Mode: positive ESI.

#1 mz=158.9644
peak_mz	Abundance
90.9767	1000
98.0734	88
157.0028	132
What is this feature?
Likely salt cluster ion: C2H2O4Na3+. This scan alone may not settle the call. RT = 787 s

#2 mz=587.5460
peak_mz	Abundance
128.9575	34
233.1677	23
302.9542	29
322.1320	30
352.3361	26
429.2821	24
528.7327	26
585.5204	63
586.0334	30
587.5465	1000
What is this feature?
Tentative composition C36H72N2NaO2+. Another ion of the same compound would help confirm this. RT = 794 s

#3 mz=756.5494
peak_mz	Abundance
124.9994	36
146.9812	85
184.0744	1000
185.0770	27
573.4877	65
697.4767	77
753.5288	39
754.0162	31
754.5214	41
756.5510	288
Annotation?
Ion C42H79NO8P+, likely [M+H]+ of C42H78NO8P; structure open. Likely class: Glycerophospholipids. This scan alone may not settle the call. RT = 795 s.
Assigned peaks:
- 697.4767: C39H70O8P+ (C3H9N lost)
- 756.5510: C42H79NO8P+ (precursor)

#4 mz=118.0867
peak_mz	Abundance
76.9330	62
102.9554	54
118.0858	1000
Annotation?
Tentative composition C5H12NO2+. This scan alone may not settle the call. RT = 795 s

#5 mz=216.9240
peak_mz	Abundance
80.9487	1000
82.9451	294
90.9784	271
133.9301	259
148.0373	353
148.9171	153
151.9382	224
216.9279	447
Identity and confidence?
Likely salt cluster ion: C2O2ClF3Na3+. RT = 800 s

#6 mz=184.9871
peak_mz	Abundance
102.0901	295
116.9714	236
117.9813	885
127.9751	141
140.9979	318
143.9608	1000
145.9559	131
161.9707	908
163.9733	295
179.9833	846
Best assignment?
Likely inorganic or metal-containing ion. RT = 811 s

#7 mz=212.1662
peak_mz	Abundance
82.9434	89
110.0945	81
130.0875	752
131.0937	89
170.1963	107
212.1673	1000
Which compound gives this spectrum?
Tentative composition C12H22NO2+. This scan alone may not settle the call. RT = 813 s.
Assigned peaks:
- 130.0875: C6H12NO2+ (C6H10 lost)
- 212.1673: C12H22NO2+ (precursor)

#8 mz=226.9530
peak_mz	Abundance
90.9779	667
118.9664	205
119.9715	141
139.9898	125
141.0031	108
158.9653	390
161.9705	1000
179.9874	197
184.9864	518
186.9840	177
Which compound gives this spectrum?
Likely inorganic or metal-containing ion. RT = 816 s

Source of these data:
Organism: Mus musculus
MS platform: maXis
Study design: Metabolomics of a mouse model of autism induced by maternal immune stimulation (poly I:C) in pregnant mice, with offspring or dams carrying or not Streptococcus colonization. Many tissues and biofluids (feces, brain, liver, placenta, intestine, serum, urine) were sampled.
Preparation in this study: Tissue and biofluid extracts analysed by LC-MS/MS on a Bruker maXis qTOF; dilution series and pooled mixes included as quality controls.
Treatment: saline, Streptococcus
Material: fetal brain
Data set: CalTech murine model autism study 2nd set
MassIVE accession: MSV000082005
